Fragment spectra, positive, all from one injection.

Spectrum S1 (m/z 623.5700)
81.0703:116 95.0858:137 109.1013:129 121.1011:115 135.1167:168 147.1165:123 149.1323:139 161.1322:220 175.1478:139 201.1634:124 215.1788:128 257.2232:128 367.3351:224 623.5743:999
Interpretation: By mass alone: 161.1322 C12H17+, 149.1323 C11H17+, 147.1165 C11H15+, 135.1167 C10H15+, 121.1011 C9H13+, 109.1013 C8H13+, 95.0858 C7H11+, 81.0703 C6H9+. Candidate ion formulas, none certain: C38H75N2O4+ (83% of fragment height). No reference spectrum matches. RT = 18.5 min Energy setting: 25.

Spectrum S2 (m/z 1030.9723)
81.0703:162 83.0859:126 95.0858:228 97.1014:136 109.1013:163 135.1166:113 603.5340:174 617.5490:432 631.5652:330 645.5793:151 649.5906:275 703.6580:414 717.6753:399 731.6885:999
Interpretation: Composition C66H128NO6+; not identified further. Estimated probability 0.99. RT = 18.8 min Energy setting: 25.
Assigned peaks: m/z 81.0703 C6H9+; m/z 83.0859 C6H11+; m/z 95.0858 C7H11+; m/z 97.1014 C7H13+; m/z 109.1013 C8H13+; m/z 135.1166 C10H15+; m/z 603.5340 C39H71O4+; m/z 617.5490 C40H73O4+; m/z 631.5652 C41H75O4+; m/z 717.6753 C47H89O4+

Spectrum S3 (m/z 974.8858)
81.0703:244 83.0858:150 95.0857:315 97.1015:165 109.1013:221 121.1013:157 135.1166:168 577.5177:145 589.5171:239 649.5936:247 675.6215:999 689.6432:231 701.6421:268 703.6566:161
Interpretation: By mass alone: 135.1166 C10H15+, 121.1013 C9H13+, 109.1013 C8H13+, 97.1015 C7H13+, 95.0857 C7H11+, 83.0858 C6H11+, 81.0703 C6H9+. No confident formula. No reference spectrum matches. RT = 18.5 min Energy setting: 25.

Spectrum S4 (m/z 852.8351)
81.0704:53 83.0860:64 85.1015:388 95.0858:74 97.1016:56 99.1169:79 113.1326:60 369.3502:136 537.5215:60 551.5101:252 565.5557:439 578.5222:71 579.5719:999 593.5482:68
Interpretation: Likely formula C54H106O5 ([M+NH4]+, ion C54H110NO5+). Estimated probability 0.85. RT = 18.3 min Energy setting: 25.
Assigned peaks: m/z 81.0704 C6H9+; m/z 83.0860 C6H11+; m/z 85.1015 C6H13+; m/z 95.0858 C7H11+; m/z 97.1016 C7H13+; m/z 99.1169 C7H15+; m/z 113.1326 C8H17+; m/z 565.5557 C37H73O3+; m/z 579.5719 C38H75O3+

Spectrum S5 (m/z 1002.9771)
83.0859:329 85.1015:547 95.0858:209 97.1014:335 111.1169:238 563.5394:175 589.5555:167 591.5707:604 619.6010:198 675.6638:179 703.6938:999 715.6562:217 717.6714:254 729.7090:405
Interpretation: Best ion formula, uncertain: C65H128NO5+. Estimated probability 0.71. RT = 18.9 min Energy setting: 25.
Assigned peaks: m/z 83.0859 C6H11+; m/z 85.1015 C6H13+; m/z 95.0858 C7H11+; m/z 97.1014 C7H13+; m/z 111.1169 C8H15+; m/z 563.5394 C37H71O3+; m/z 589.5555 C39H73O3+; m/z 591.5707 C39H75O3+; m/z 619.6010 C41H79O3+; m/z 675.6638 C45H87O3+

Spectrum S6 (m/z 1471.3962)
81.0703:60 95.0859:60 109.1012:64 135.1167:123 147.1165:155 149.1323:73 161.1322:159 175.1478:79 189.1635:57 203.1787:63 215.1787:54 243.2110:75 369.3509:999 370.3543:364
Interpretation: By mass alone: 161.1322 C12H17+, 149.1323 C11H17+, 147.1165 C11H15+, 135.1167 C10H15+, 109.1012 C8H13+, 95.0859 C7H11+, 81.0703 C6H9+. No confident formula. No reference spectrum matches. RT = 18.7 min Energy setting: 25.

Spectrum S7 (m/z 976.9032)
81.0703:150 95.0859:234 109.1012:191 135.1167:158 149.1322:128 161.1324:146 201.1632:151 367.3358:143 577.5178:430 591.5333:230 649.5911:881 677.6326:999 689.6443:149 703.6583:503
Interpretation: By mass alone: 161.1324 C12H17+, 149.1322 C11H17+, 135.1167 C10H15+, 109.1012 C8H13+, 95.0859 C7H11+, 81.0703 C6H9+. No confident formula. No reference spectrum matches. RT = 18.7 min Energy setting: 25.

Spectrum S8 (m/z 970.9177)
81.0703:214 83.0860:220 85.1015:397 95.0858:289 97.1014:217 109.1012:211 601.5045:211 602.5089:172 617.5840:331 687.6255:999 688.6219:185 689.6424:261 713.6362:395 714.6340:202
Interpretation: Best ion formula, uncertain: C63H120NO5+. This scan alone may not settle the call. RT = 18.5 min Energy setting: 25.

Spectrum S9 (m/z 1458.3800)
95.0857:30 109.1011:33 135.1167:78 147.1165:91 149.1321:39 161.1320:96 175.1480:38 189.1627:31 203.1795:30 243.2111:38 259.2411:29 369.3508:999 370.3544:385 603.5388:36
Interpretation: By mass alone: 147.1165 C11H15+, 135.1167 C10H15+. No confident formula. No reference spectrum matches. RT = 18.4 min Energy setting: 25.

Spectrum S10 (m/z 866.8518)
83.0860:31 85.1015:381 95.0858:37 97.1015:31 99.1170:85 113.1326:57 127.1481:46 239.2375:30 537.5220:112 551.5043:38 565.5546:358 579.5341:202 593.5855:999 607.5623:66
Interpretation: Best ion formula, uncertain: C55H112NO5+. RT = 18.4 min Energy setting: 25.
Assigned peaks: m/z 85.1015 C6H13+; m/z 99.1170 C7H15+; m/z 113.1326 C8H17+; m/z 127.1481 C9H19+; m/z 565.5546 C37H73O3+; m/z 593.5855 C39H77O3+

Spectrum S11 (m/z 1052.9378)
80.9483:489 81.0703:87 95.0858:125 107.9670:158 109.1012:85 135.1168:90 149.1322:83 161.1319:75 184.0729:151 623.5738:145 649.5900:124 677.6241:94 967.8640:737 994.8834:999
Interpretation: By mass alone: 149.1322 C11H17+, 135.1168 C10H15+, 109.1012 C8H13+, 95.0858 C7H11+, 81.0703 C6H9+. No confident formula. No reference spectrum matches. RT = 18.5 min Energy setting: 25.

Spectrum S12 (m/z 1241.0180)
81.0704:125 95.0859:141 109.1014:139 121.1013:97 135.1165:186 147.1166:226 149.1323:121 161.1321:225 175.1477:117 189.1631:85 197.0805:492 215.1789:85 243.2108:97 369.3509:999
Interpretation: By mass alone: 161.1321 C12H17+, 149.1323 C11H17+, 147.1166 C11H15+, 135.1165 C10H15+, 121.1013 C9H13+, 109.1014 C8H13+, 95.0859 C7H11+, 81.0704 C6H9+. No confident formula. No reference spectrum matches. RT = 18.5 min Energy setting: 25.

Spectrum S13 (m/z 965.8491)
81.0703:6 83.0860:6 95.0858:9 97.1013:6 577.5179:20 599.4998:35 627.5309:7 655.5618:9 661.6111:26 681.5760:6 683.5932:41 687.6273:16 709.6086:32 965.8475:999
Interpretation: Composition C61H114NaO6+; not identified further. Class: Glycerolipids. Estimated probability 0.99. RT = 18.3 min Energy setting: 25.
Assigned peaks: m/z 81.0703 C6H9+; m/z 83.0860 C6H11+; m/z 95.0858 C7H11+; m/z 97.1013 C7H13+; m/z 599.4998 C37H68NaO4+; m/z 627.5309 C39H72NaO4+; m/z 661.6111 C41H82NaO4+; m/z 965.8475 C61H114NaO6+ (precursor)

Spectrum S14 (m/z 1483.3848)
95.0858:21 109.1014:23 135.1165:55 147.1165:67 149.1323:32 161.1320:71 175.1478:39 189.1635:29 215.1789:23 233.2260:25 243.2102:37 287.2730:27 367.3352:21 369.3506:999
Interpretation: Best ion formula, uncertain: C102H180NO4+. This ion alone may not settle the call. RT = 18.4 min Energy setting: 25.

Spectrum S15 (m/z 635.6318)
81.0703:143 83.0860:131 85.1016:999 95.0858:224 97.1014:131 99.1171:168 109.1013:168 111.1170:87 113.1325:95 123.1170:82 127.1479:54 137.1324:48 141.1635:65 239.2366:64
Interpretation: Candidate ion formulas, none certain: C42H83O3+ (97% of fragment height). Top candidate: [M+H]+ of C42H82O3. If C42H83O3+: assigned ions: 239.2366 C16H31O+, 141.1635 C10H21+, 137.1324 C10H17+, 127.1479 C9H19+, 123.1170 C9H15+, 113.1325 C8H17+, 111.1170 C8H15+, 109.1013 C8H13+, 99.1171 C7H15+, 97.1014 C7H13+, 95.0858 C7H11+, 85.1016 C6H13+, 83.0860 C6H11+, 81.0703 C6H9+. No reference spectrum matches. RT = 18.7 min Energy setting: 25.

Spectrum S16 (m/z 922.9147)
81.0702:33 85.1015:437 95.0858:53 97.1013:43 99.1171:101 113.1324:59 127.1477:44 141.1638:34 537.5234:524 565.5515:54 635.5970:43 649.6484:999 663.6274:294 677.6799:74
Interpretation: By mass alone: 113.1324 C8H17+, 99.1171 C7H15+, 95.0858 C7H11+, 85.1015 C6H13+. No confident formula. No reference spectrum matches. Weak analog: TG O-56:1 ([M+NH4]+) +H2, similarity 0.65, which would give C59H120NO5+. RT = 18.9 min Energy setting: 25.

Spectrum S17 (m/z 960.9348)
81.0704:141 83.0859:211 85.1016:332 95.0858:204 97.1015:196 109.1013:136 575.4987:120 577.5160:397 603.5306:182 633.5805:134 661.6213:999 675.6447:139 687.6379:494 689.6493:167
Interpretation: Best ion formula, uncertain: C62H122NO5+. RT = 18.7 min Energy setting: 25.

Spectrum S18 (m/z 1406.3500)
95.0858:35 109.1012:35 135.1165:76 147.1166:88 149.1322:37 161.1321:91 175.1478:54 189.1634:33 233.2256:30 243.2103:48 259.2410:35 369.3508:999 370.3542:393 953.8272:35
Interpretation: By mass alone: 147.1166 C11H15+, 135.1165 C10H15+. No confident formula. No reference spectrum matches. RT = 18.4 min Energy setting: 25.

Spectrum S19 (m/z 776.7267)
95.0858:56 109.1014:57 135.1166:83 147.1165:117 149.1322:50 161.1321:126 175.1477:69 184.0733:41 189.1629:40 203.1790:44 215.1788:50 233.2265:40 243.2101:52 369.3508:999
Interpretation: Tentatively the lipid CE 26:3 (C53H90O2, [M+NH4]+). Estimated probability 0.63. RT = 18.4 min Energy setting: 25.
Assigned peaks: m/z 95.0858 C7H11+; m/z 109.1014 C8H13+; m/z 135.1166 C10H15+; m/z 147.1165 C11H15+; m/z 149.1322 C11H17+; m/z 161.1321 C12H17+; m/z 175.1477 C13H19+; m/z 203.1790 C15H23+; m/z 215.1788 C16H23+; m/z 233.2265 C17H29+; m/z 243.2101 C18H27+; m/z 369.3508 C27H45+

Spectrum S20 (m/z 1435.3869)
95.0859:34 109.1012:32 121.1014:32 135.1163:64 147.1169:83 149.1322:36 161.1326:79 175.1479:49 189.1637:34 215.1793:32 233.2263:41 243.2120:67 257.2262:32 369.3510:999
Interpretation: By mass alone: 161.1326 C12H17+, 147.1169 C11H15+. No confident formula. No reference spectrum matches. RT = 18.7 min Energy setting: 25.

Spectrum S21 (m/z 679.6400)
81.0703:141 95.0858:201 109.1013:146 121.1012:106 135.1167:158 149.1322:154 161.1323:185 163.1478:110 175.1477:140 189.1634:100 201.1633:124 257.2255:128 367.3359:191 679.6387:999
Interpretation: By mass alone: 163.1478 C12H19+, 161.1323 C12H17+, 149.1322 C11H17+, 135.1167 C10H15+, 121.1012 C9H13+, 109.1013 C8H13+, 95.0858 C7H11+, 81.0703 C6H9+. No confident formula. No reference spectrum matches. RT = 18.9 min Energy setting: 25.

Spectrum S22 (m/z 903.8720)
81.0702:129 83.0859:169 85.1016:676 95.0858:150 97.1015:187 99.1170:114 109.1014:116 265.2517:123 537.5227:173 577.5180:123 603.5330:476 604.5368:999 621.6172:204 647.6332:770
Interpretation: Best ion formula, uncertain: C59H115O5+. Estimated probability 0.77. RT = 18.6 min Energy setting: 25.
Assigned peaks: m/z 81.0702 C6H9+; m/z 83.0859 C6H11+; m/z 85.1016 C6H13+; m/z 95.0858 C7H11+; m/z 97.1015 C7H13+; m/z 99.1170 C7H15+; m/z 109.1014 C8H13+; m/z 577.5180 C37H69O4+; m/z 621.6172 C41H81O3+; m/z 647.6332 C43H83O3+

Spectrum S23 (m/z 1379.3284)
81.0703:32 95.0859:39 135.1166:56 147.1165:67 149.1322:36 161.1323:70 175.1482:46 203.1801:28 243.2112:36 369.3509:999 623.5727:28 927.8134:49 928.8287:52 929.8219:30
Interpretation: By mass alone: 161.1323 C12H17+, 147.1165 C11H15+, 135.1166 C10H15+. No confident formula. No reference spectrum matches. RT = 18.5 min Energy setting: 25.

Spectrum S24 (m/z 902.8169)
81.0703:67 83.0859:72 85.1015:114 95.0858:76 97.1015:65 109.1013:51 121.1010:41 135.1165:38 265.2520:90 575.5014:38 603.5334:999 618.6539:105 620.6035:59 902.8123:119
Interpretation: Likely formula C57H104O6 ([M+NH4]+, ion C57H108NO6+). Class: Glycerolipids. Estimated probability 0.91. The spectrum may be mixed. RT = 18.5 min Energy setting: 25.
Assigned peaks: m/z 81.0703 C6H9+; m/z 83.0859 C6H11+; m/z 85.1015 C6H13+; m/z 95.0858 C7H11+; m/z 97.1015 C7H13+; m/z 109.1013 C8H13+; m/z 121.1010 C9H13+; m/z 265.2520 C18H33O+; m/z 603.5334 C39H71O4+; m/z 618.6539 C42H84NO+; m/z 902.8123 C57H108NO6+ (precursor)

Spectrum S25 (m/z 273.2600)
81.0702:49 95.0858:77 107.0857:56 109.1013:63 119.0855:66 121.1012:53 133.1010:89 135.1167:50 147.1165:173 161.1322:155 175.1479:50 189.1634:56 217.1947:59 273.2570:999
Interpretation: By mass alone: 81.0702 C6H9+. No confident formula. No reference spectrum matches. RT = 18.9 min Energy setting: 25.

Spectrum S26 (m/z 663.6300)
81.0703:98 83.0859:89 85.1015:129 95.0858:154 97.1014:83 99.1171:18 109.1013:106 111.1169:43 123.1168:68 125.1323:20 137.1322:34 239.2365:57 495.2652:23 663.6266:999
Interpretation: By mass alone: 137.1322 C10H17+, 125.1323 C9H17+, 123.1168 C9H15+, 111.1169 C8H15+, 109.1013 C8H13+, 99.1171 C7H15+, 97.1014 C7H13+, 95.0858 C7H11+, 85.1015 C6H13+, 83.0859 C6H11+, 81.0703 C6H9+. No confident formula. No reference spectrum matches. RT = 18.5 min Energy setting: 25.

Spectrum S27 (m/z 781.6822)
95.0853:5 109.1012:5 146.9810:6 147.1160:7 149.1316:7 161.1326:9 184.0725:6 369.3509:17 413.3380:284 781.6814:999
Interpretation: Composition C53H90NaO2+; not identified further. This ion alone may not settle the call. RT = 18.4 min Energy setting: 25.

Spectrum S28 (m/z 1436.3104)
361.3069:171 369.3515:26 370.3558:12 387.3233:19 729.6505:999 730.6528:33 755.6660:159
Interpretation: Best ion formula, uncertain: C98H172NaO4+. This ion alone may not settle the call. Much of the strong signal is not assigned to this ion. RT = 18.5 min Energy setting: 25.

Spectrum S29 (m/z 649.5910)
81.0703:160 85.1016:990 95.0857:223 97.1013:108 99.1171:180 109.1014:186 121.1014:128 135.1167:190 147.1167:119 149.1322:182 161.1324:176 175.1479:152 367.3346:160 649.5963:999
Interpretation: Best ion formula, uncertain: C45H77O2+. Estimated probability 0.89. The spectrum may be mixed. RT = 18.8 min Energy setting: 25.
Assigned peaks: m/z 81.0703 C6H9+; m/z 85.1016 C6H13+; m/z 95.0857 C7H11+; m/z 97.1013 C7H13+; m/z 99.1171 C7H15+; m/z 109.1014 C8H13+; m/z 121.1014 C9H13+; m/z 135.1167 C10H15+; m/z 147.1167 C11H15+; m/z 149.1322 C11H17+; m/z 161.1324 C12H17+; m/z 175.1479 C13H19+; m/z 649.5963 C45H77O2+ (precursor)

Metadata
Sample origin: Homo sapiens
MS platform: ABI Sciex 6600 TripleTOF
Genotype: circLARP2 knockout
Material: Cultured cells
Strain: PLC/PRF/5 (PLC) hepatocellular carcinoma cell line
Sample metadata: chromatography: HILIC; ACQUITY UPLC BEH Amide (100 x 2.1mm,1.7um)
Project: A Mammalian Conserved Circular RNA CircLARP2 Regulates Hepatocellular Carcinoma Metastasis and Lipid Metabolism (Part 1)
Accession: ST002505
